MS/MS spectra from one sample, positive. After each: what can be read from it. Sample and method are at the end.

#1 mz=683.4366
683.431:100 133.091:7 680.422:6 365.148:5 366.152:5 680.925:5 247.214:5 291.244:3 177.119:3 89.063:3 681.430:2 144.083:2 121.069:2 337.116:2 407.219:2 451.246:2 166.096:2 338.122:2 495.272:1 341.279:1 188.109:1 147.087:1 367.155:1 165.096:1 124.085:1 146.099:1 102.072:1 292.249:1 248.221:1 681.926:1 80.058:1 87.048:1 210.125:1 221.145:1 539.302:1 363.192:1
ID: Best ion formula, uncertain: C35H64NaO11+. This scan alone may not settle the call. Observed at 6.9 min.

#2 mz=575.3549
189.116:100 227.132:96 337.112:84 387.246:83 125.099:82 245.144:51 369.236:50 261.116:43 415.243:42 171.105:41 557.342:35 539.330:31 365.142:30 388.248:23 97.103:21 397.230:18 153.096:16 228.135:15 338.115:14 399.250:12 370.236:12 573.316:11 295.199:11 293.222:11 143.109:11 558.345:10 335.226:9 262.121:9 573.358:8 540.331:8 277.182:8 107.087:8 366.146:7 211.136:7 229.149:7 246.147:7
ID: Best ion formula, uncertain: C28H51N2O10+. The call may need more than this one scan. Confidence 0.52. Observed at 5.7 min.
Annotated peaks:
  557.342 = C28H49N2O9+
  539.330 = C28H47N2O8+
  415.243 = C20H35N2O7+
  387.246 = C19H35N2O6+
  365.142 = C15H25O10+
  337.112 = C13H21O10+
  335.226 = C20H31O4+
  293.222 = C17H29N2O2+
  277.182 = C17H25O3+
  107.087 = C8H11+
  97.103 = C7H13+

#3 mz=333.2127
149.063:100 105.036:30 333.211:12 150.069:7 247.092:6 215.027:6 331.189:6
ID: Candidate ion formulas, none certain: C17H33O4S+ 0.14. Observed at 5.9 min.

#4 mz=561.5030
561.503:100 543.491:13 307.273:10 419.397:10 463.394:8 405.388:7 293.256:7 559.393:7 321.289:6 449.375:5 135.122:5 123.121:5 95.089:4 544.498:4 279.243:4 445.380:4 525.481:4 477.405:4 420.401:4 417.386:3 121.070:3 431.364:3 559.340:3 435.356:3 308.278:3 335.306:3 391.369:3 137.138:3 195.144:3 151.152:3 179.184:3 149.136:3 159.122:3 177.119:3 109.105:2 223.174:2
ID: Candidate ion formulas, none certain: C35H65N2O3+ 0.41. Precursor loses H2O to 543.491, 2 H2O to 525.481. Observed at 6.8 min.

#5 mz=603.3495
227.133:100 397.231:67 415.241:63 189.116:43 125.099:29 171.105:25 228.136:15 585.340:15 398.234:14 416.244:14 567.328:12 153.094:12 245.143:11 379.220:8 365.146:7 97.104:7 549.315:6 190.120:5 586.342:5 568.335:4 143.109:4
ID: Precursor loses H2O to 585.340, 2 H2O to 567.328. Observed at 5.8 min.

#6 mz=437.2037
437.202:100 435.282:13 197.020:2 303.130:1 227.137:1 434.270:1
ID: Ion formula C23H30N2NaO5+; adduct and structure open. Another ion of the same compound would help confirm this. Observed at 5.8 min.

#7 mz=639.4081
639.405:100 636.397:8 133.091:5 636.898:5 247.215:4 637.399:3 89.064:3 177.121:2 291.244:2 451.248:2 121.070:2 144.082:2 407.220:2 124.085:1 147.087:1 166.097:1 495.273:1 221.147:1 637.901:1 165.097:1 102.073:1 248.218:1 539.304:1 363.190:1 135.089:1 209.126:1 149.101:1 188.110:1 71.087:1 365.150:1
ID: Best ion formula, uncertain: C33H60NaO10+. This scan alone may not settle the call. Observed at 7.0 min.

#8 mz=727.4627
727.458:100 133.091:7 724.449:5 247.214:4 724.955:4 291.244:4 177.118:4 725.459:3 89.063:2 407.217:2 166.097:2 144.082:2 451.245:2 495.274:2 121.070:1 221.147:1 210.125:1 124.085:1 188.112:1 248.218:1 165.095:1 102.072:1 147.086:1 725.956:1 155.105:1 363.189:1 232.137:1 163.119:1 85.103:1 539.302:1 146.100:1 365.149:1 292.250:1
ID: Best ion formula, uncertain: C37H68NaO12+. Another ion of the same compound would help confirm this. Observed at 6.9 min.

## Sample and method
Organism or sample type: Homo sapiens
MS platform: maXis
Preparation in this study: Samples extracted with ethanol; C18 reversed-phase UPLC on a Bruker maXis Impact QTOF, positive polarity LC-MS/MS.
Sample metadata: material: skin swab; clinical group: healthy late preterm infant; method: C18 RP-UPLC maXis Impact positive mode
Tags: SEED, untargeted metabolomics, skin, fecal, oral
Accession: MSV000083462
